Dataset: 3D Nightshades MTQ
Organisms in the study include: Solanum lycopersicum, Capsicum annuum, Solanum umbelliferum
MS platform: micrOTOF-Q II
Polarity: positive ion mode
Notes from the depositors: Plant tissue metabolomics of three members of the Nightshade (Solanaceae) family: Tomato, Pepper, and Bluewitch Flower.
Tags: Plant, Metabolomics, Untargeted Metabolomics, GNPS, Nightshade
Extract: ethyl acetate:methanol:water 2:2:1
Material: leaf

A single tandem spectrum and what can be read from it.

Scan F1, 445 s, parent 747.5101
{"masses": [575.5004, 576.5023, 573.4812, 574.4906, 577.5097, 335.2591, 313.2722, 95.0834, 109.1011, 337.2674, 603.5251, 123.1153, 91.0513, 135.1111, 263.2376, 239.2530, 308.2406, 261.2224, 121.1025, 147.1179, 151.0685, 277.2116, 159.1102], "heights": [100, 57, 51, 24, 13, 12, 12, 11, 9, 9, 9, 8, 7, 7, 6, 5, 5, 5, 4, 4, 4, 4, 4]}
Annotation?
C40H76O10P+; most likely C40H75O10P as [M+H]+. No structure assigned. Class: Glycerophospholipids. Confidence 0.79.
Peaks:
- 95.0834 C7H11+
- 109.1011 C8H13+
- 121.1025 C9H13+
- 123.1153 C9H15+
- 147.1179 C11H15+
- 261.2224 C18H29O+
- 263.2376 C18H31O+
- 313.2722 C19H37O3+
- 335.2591 C21H35O3+
- 575.5004 C37H67O4+
